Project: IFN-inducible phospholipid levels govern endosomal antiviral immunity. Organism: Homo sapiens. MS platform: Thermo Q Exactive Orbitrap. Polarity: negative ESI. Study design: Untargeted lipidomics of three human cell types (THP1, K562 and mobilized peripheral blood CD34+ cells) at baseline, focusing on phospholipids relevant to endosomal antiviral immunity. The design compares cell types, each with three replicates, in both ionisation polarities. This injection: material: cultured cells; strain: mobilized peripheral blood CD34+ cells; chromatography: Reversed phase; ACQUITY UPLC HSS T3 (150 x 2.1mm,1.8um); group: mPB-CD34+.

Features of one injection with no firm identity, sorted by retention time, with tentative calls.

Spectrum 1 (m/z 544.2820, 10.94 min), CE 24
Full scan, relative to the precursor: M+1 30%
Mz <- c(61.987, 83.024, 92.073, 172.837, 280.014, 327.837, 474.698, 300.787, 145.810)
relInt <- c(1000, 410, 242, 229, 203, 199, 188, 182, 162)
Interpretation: No formula scored well. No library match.

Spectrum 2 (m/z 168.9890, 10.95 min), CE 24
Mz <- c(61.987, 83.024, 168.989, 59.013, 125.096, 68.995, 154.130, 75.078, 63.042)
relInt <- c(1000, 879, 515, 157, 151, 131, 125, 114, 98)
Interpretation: No formula scored well. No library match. The spectrum may be mixed.

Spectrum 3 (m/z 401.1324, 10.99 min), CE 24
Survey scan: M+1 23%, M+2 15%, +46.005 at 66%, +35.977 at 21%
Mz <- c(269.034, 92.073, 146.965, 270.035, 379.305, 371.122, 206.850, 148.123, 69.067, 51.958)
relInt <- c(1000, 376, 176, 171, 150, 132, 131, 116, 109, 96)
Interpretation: Precursor loses CH2O to 371.122. No formula scored well. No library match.

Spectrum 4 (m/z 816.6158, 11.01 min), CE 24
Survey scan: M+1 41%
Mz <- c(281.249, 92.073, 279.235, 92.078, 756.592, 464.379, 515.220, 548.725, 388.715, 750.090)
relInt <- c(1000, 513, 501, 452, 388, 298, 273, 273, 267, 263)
ann <- c("C18H33O2-", "C3H10NO2-", "C18H31O2-", NA, "C43H83NO7P- (loss of C2H4O2)", "C28H50NO4-", NA, NA, NA, NA)
Interpretation: Likely the lipid PC O-36:2 (C44H86NO7P, [M+HCOO]-). Confidence 0.70.

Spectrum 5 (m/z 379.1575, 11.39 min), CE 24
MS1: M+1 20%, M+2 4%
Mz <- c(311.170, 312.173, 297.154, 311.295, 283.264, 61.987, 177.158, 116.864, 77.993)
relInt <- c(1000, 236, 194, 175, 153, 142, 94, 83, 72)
ann <- c(NA, NA, "C16H25O3S- (loss of C2H3NaO2)", NA, NA, NA, NA, NA, NA)
Interpretation: Ion formula probably C18H28NaO5S-. Another ion of the same compound would help confirm this. Confidence 0.54.

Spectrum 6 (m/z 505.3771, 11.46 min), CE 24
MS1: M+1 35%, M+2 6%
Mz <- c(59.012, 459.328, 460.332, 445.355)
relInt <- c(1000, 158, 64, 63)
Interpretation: Candidate ion formulas, none certain: C28H49N4O4- 0.15. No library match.

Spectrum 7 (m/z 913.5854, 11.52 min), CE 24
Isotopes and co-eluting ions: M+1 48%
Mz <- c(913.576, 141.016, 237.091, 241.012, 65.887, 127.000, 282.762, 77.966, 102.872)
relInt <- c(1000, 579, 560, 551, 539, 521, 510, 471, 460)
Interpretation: Ion formula probably C49H86O13P-. Much of the strong signal is not assigned to this ion.

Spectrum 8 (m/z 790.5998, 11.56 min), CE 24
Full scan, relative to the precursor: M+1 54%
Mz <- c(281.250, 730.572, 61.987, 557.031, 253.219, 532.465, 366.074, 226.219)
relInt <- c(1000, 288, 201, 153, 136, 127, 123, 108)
ann <- c("C18H33O2-", "C41H81NO7P- (loss of C2H4O2)", NA, NA, "C16H29O2-", NA, NA, "C14H28NO-")
Interpretation: Ion formula probably C43H85NO9P-. Confidence 0.55.

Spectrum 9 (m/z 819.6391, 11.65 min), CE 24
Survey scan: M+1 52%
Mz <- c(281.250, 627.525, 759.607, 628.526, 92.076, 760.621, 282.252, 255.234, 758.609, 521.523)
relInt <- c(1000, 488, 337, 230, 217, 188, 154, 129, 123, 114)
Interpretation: Ion formula probably C45H89NO9P-. What was isolated is the M+1 isotope of that ion. Confidence 0.82.

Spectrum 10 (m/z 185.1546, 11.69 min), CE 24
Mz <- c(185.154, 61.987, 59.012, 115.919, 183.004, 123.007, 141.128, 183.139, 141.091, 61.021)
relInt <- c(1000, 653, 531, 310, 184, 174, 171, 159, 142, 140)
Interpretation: No formula scored well. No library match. The spectrum may be mixed.

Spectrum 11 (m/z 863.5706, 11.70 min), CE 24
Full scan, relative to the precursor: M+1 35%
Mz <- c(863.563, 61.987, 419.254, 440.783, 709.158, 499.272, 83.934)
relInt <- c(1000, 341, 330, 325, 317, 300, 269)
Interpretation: The ion is C45H84O13P-. A better scan would help confirm this.

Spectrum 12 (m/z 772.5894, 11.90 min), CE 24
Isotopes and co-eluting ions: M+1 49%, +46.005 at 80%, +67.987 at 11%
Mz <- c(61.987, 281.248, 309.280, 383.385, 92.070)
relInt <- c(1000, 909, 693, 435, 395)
ann <- c(NA, "C18H33O2-", "C20H37O2-", NA, NA)
Interpretation: Ion formula probably C43H83NO8P-. Confidence 0.62.

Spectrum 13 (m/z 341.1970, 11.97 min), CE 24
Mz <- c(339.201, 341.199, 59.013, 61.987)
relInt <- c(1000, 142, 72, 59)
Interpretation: Ion formula probably C19H31O3S-. What was isolated is the M+2 isotope of that ion. Confidence 0.55. The spectrum may be mixed.

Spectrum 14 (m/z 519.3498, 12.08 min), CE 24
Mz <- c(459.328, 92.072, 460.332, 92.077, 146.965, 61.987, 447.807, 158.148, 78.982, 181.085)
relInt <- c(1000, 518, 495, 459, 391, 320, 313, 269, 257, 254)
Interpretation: Precursor loses C2H4O2 to 459.328. No formula scored well. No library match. The spectrum may be mixed.

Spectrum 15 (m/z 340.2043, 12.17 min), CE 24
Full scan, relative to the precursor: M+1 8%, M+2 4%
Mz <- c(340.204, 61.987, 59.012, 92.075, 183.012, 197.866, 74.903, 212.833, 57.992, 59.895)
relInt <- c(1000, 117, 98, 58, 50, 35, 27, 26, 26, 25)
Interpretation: Ion formula probably C19H31O3S-. What was isolated is the M+1 isotope of that ion.

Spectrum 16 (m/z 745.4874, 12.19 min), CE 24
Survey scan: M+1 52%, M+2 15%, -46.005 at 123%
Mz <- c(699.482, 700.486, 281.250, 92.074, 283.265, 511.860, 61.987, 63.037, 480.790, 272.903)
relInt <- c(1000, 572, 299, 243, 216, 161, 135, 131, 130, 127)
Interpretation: Precursor loses CH2O2 to 699.482. No formula scored well. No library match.

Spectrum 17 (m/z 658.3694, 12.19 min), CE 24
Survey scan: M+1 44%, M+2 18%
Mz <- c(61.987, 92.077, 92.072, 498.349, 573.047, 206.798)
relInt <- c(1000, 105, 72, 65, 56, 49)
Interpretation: Candidate ion formulas, none certain: C33H57NO10P- 0.33. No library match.

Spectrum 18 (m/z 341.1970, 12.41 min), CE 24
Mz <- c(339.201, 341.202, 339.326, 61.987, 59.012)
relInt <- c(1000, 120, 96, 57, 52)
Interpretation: Ion formula probably C19H31O3S-. What was isolated is the M+2 isotope of that ion. Confidence 0.67. The spectrum may be mixed.

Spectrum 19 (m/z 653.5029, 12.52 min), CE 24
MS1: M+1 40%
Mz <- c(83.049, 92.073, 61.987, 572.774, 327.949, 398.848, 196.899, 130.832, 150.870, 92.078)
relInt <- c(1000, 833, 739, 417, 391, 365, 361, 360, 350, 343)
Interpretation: Reads as inorganic or metal-containing ion. Confidence 0.65.

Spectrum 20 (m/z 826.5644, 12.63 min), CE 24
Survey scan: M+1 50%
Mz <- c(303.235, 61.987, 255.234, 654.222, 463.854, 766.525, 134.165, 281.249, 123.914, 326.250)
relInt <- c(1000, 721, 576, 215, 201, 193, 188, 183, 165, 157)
ann <- c("C20H31O2-", NA, "C16H31O2-", NA, NA, NA, NA, "C18H33O2-", NA, NA)
Interpretation: Ion formula probably C45H81NO10P-. Confidence 0.74.

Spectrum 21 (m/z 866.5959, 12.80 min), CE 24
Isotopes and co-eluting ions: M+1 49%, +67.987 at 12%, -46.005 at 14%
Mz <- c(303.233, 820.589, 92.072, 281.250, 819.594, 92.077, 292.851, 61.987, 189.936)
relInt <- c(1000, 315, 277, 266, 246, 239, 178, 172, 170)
ann <- c("C20H31O2-", "C47H83NO8P- (loss of CH2O2)", "C3H10NO2-", "C18H33O2-", NA, NA, NA, NA, NA)
Interpretation: Ion formula probably C48H85NO10P-. Confidence 0.55.

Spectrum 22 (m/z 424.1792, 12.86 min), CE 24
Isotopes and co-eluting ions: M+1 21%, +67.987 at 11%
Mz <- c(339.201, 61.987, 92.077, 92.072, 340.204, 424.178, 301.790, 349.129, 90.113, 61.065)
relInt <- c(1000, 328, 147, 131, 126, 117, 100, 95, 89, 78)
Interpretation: No formula scored well. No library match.

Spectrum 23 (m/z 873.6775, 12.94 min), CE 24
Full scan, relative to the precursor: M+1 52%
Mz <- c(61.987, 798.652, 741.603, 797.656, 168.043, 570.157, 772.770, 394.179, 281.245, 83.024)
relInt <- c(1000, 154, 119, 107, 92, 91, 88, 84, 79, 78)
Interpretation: Precursor loses C2H5NO2 to 798.652. No formula scored well. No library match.

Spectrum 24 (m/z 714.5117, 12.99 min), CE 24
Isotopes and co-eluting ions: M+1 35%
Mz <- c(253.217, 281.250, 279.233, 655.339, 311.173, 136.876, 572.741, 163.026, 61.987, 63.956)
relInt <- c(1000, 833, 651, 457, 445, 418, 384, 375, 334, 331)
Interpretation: Ion formula probably C39H73NO8P-.

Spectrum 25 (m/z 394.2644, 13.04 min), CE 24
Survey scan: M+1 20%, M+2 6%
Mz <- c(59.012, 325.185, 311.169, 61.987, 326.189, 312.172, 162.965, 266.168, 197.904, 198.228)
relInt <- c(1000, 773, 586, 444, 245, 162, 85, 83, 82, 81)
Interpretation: Candidate ion formulas, none certain: C19H40NO5S- 0.12. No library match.

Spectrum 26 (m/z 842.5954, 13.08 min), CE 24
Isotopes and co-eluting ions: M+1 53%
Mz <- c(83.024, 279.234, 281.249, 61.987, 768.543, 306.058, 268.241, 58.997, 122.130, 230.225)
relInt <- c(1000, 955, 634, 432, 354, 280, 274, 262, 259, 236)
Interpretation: Ion formula probably C46H85NO10P-.

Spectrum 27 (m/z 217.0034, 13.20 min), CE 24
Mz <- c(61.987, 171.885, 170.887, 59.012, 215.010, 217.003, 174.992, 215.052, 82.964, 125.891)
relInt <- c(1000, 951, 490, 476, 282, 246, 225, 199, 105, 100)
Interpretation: No formula scored well. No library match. The spectrum may be mixed.

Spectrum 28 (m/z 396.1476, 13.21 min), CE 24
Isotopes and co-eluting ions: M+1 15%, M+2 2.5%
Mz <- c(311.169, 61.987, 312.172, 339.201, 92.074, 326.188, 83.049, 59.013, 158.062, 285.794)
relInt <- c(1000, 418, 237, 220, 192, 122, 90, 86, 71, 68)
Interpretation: No formula scored well. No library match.

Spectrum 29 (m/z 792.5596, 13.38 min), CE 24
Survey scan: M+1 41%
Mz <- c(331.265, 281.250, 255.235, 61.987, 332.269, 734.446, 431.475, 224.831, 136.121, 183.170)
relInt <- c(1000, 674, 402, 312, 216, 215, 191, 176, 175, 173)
ann <- c("C22H35O2-", "C18H33O2-", "C16H31O2-", NA, NA, NA, NA, NA, NA, NA)
Interpretation: Ion formula probably C45H79NO8P-. Confidence 0.55.

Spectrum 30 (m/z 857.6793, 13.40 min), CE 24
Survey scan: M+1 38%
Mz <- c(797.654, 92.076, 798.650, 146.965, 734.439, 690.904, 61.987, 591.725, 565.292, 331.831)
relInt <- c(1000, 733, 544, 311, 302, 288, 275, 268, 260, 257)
ann <- c("C46H90N2O6P- (loss of C2H4O2)", NA, NA, NA, NA, NA, NA, NA, NA, NA)
Interpretation: The ion is C48H94N2O8P-. A better scan would help confirm this. Confidence 0.95.

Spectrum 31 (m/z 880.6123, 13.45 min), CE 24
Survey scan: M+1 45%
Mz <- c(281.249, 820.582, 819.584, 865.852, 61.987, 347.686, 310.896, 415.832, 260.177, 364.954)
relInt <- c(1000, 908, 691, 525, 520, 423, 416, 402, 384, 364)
ann <- c("C18H33O2-", "C47H83NO8P- (loss of C2H4O2)", NA, NA, NA, NA, NA, NA, NA, NA)
Interpretation: The ion is C49H87NO10P-. A better scan would help confirm this. Confidence 0.98.

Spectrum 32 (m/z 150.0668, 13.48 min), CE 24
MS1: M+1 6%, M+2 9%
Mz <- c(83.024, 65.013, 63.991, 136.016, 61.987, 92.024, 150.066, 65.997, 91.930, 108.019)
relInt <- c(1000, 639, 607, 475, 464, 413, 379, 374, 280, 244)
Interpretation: Precursor loses C3H6 to 108.019. No formula scored well. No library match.

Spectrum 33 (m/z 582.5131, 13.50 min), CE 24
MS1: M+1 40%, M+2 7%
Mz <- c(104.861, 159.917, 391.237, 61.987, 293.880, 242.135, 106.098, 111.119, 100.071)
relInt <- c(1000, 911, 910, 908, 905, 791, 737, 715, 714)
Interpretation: Ion formula probably C35H68NO5-. A better scan would help confirm this. Much of the strong signal is not assigned to this ion.

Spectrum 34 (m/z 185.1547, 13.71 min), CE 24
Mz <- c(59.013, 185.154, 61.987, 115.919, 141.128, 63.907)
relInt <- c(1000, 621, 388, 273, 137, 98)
ann <- c("C2H3O2- (loss of C9H18)", "C11H21O2- (precursor)", NA, NA, "C9H17O- (loss of C2H4O)", NA)
Interpretation: Ion formula probably C11H21O2-. Confidence 0.68. The spectrum may be mixed.
